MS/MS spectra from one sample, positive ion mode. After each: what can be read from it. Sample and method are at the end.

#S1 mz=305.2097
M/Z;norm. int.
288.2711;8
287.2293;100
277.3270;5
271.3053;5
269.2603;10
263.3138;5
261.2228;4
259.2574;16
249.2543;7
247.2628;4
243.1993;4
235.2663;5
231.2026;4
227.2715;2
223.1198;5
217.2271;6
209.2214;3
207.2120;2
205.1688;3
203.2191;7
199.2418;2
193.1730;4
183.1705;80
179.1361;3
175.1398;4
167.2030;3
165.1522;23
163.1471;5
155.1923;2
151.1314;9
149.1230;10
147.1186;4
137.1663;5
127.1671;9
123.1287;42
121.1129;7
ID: Ion formula C19H29O3+; adduct and structure open. A better scan would help confirm this. Much of the strong signal is not assigned to this ion. RT = 719 s

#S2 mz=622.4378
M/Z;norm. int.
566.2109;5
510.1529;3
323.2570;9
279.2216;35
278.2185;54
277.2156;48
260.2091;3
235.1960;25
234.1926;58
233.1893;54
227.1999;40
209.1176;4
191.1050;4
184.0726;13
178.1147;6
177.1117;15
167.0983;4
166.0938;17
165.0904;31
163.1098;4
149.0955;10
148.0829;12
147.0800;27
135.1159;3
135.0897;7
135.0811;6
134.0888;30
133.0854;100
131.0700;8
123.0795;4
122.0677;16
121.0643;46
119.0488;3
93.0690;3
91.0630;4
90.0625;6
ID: Tentative composition C32H62NO10+. The selected precursor is its M+2 isotope peak. RT = 723 s

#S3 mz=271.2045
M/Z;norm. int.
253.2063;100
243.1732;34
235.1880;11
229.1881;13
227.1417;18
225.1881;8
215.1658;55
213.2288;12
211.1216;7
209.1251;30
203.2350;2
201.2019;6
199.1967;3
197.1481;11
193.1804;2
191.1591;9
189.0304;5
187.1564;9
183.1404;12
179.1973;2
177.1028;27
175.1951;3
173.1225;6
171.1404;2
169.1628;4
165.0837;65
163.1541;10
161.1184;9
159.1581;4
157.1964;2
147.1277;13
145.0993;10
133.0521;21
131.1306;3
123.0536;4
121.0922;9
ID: Ion formula C19H27O+; adduct and structure open. A better scan would help confirm this. Much of the strong signal is not assigned to this ion. RT = 767 s

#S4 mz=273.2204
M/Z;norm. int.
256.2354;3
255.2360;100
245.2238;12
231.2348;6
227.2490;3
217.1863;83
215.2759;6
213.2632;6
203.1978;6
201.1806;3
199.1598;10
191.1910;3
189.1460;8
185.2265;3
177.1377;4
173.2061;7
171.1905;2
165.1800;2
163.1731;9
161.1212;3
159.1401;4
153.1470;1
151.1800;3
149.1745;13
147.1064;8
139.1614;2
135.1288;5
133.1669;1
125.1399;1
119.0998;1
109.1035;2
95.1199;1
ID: Ion formula C19H29O+; adduct and structure open. A better scan would help confirm this. Much of the strong signal is not assigned to this ion. RT = 777 s

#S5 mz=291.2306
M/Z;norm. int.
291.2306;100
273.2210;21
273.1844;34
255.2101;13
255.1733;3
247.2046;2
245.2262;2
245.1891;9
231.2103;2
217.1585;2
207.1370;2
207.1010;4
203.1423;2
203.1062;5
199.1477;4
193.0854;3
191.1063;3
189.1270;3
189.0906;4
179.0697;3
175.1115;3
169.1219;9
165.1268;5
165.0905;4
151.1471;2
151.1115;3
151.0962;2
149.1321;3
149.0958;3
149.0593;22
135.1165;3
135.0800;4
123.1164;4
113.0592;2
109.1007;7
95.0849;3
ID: Ion C19H31O2+, likely [M+H]+ of C19H30O2; structure open. RT = 783 s.
Peak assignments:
  291.2306: C19H31O2+ (precursor)
  273.2210: C19H29O+ loss of H2O
  255.2101: C19H27+ loss of 2 H2O
  247.2046: C17H27O+ loss of C2H4O
  245.2262: C18H29+ loss of CH2O2
  245.1891: C17H25O+ loss of C2H6O
  231.2103: C17H27+ loss of C2H4O2
  217.1585: C15H21O+ loss of C4H10O
  207.1370: C13H19O2+ loss of C6H12
  203.1423: C14H19O+ loss of C5H12O
  191.1063: C12H15O2+ loss of C7H16
  189.1270: C13H17O+ loss of C6H14O
  175.1115: C12H15O+ loss of C7H16O
  169.1219: C10H17O2+ loss of C9H14
  165.1268: C11H17O+ loss of C8H14O
  165.0905: C10H13O2+ loss of C9H18
  151.1471: C11H19+ loss of C8H12O2
  151.1115: C10H15O+ loss of C9H16O
  149.1321: C11H17+ loss of C8H14O2
  149.0958: C10H13O+ loss of C9H18O
  149.0593: C9H9O2+ loss of C10H22
  135.1165: C10H15+ loss of C9H16O2
  135.0800: C9H11O+ loss of C10H20O
  123.1164: C9H15+ loss of C10H16O2
  113.0592: C6H9O2+ loss of C13H22
  109.1007: C8H13+ loss of C11H18O2
  95.0849: C7H11+ loss of C12H20O2

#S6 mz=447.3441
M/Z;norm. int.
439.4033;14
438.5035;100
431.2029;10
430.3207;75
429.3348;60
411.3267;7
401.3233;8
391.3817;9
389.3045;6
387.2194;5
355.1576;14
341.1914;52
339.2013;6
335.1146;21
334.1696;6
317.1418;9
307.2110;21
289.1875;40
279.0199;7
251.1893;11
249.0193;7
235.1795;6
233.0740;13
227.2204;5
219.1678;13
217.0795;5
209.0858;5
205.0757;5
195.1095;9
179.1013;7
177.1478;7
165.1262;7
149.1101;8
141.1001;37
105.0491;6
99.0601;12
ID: Tentative composition C28H47O4+. A better scan would help confirm this. Much of the strong signal is not assigned to this ion. RT = 791 s

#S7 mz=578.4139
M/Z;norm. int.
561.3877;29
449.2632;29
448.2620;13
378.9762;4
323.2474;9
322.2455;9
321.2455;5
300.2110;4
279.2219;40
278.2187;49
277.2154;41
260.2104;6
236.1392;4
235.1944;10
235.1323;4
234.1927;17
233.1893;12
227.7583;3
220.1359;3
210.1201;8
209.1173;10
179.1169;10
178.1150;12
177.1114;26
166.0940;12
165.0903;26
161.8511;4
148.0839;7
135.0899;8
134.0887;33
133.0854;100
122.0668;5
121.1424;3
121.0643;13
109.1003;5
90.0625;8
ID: Neutral losses: NH3 to 561.3877. Fragments with one fitting formula: 133.0854 C6H13O3+, 121.0643 C8H9O+. Possible markers: 133.0854 (polyethylene glycol unit). No confident formula. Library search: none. RT = 810 s

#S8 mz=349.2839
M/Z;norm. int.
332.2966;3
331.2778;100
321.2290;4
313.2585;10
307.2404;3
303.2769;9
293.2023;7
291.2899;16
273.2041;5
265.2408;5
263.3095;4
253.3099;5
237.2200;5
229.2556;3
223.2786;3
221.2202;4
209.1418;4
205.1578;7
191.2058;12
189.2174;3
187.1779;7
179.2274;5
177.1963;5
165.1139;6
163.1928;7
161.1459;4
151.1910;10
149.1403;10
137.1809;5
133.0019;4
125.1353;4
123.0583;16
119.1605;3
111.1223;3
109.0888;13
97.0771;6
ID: Tentative composition C21H37N2O2+. RT = 884 s

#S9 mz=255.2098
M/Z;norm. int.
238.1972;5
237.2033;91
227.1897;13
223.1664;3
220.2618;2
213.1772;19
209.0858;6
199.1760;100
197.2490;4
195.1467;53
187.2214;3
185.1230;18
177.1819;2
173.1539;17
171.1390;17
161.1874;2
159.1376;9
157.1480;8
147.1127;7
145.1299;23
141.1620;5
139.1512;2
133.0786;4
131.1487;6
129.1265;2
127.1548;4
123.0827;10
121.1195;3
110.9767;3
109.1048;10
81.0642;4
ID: No confident formula. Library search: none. RT = 885 s

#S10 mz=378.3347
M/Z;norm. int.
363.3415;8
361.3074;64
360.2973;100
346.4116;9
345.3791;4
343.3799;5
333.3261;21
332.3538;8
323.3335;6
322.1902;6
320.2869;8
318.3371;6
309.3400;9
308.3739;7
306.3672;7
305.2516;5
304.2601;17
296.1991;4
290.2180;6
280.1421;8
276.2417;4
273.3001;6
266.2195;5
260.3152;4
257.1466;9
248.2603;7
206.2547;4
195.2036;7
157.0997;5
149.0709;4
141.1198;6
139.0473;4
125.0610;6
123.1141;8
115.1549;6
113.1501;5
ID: Tentative composition C24H44NO2+. RT = 896 s

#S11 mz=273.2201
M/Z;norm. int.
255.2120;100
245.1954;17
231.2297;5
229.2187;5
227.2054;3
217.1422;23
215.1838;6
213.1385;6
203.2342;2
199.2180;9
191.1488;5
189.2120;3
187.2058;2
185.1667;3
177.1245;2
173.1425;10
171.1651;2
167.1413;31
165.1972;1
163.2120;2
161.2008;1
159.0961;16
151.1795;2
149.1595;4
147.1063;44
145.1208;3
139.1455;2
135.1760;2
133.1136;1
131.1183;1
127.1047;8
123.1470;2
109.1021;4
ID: Ion formula C19H29O+; adduct and structure open. A better scan would help confirm this. Much of the strong signal is not assigned to this ion. RT = 901 s

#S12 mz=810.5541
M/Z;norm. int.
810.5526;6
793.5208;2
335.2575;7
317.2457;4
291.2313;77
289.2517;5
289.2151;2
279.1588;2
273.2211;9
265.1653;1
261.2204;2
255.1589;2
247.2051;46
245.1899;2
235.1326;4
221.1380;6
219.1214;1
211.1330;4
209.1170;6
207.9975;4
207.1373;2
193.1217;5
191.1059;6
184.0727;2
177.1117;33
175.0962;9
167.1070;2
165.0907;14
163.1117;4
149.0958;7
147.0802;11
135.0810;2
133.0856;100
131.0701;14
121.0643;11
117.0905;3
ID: Tentatively CCCCCCCCCc1ccc(OCCOCCOCCOCCOCCOCCOCCOCCOCCOCCOCCOCCOCCO)cc1 or a related isomer (C41H76O14, [M+NH4]+). RT = 906 s.
Ranked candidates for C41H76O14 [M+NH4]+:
  CCCCCCCCCc1ccc(OCCOCCOCCOCCOCCOCCOCCOCCOCCOCCOCCOCCOCCO)cc1, p=0.38
  CCC(C)CCC(CC)c1ccc(OCCOCCOCCOCCOCCOCCOCCOCCOCCOCCOCCOCCOCCO)cc1, p=0.06
  CCCCCCC(C)(C)c1ccc(OCCOCCOCCOCCOCCOCCOCCOCCOCCOCCOCCOCCOCCO)cc1, p=0.05
  CCCCCC(C)(CC)c1ccc(OCCOCCOCCOCCOCCOCCOCCOCCOCCOCCOCCOCCOCCO)cc1, p=0.04
  other, p=0.47
Peak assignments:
  810.5526: C41H80NO14+ (precursor)
  335.2575: C21H35O3+
  317.2457: C21H33O2+
  291.2313: C19H31O2+
  289.2517: C20H33O+
  273.2211: C19H29O+
  247.2051: C17H27O+
  221.1380: C10H21O5+
  209.1170: C12H17O3+
  193.1217: C12H17O2+
  191.1059: C12H15O2+
  177.1117: C8H17O4+
  175.0962: C8H15O4+
  165.0907: C10H13O2+
  163.1117: C11H15O+
  149.0958: C10H13O+
  147.0802: C10H11O+
  133.0856: C6H13O3+
  131.0701: C6H11O3+
  121.0643: C8H9O+

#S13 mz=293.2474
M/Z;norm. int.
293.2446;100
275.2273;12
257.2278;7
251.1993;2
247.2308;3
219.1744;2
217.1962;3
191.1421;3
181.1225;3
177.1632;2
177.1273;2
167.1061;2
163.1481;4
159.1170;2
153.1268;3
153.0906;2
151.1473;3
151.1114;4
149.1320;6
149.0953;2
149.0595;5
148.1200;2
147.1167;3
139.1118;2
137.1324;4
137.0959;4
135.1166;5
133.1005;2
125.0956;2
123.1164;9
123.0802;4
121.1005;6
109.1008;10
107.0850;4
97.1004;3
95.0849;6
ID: Neutral losses: 2 H2O to 257.2278. Fragments with one fitting formula: 163.1481 C12H19+, 153.1268 C10H17O+, 151.1473 C11H19+, 151.1114 C10H15O+, 149.1320 C11H17+, 149.0953 C10H13O+, 147.1167 C11H15+, 139.1118 C9H15O+, 137.1324 C10H17+, 137.0959 C9H13O+, 135.1166 C10H15+, 133.1005 C10H13+, 125.0956 C8H13O+, 123.1164 C9H15+, 123.0802 C8H11O+, 121.1005 C9H13+, 109.1008 C8H13+, 107.0850 C8H11+, 97.1004 C7H13+, 95.0849 C7H11+. No confident formula. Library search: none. RT = 936 s

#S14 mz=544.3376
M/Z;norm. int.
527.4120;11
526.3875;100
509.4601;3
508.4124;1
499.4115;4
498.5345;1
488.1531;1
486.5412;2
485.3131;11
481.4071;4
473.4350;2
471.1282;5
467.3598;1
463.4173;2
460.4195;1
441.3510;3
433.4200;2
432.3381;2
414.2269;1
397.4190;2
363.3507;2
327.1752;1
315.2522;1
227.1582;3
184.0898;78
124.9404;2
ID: Tentative composition C26H52NNaO7P+. This ion alone may not settle the call. Much of the strong signal is not assigned to this ion. RT = 943 s

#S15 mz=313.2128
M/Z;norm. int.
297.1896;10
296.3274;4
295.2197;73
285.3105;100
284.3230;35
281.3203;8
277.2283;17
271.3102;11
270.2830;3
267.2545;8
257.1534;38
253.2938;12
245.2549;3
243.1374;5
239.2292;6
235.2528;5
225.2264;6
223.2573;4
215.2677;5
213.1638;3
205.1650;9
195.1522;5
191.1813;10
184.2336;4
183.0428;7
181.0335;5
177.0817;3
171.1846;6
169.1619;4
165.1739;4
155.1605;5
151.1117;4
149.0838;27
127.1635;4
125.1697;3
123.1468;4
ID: Ion formula C19H30NaO2+; adduct and structure open. This ion alone may not settle the call. RT = 945 s

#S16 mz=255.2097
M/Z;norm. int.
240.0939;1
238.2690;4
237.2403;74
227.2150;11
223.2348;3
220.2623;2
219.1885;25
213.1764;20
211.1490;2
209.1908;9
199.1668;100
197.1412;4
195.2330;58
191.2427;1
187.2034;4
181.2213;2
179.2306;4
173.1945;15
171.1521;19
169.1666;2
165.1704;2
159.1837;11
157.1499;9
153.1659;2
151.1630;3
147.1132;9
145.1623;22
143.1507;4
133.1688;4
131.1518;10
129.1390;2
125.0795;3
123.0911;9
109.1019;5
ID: Neutral losses: CO to 227.2150, 2 H2O to 219.1885. No confident formula. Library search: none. RT = 949 s

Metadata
Sample origin: Homo sapiens
MS platform: LTQ Orbitrap Velos
Preparation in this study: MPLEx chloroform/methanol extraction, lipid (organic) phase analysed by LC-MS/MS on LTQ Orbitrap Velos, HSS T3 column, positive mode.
Treatment: icMERS-CoV infection
Material: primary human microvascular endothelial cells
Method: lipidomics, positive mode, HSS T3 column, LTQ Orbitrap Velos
Time: 24 h
Extract: MPLEx chloroform phase (lipids)
Project: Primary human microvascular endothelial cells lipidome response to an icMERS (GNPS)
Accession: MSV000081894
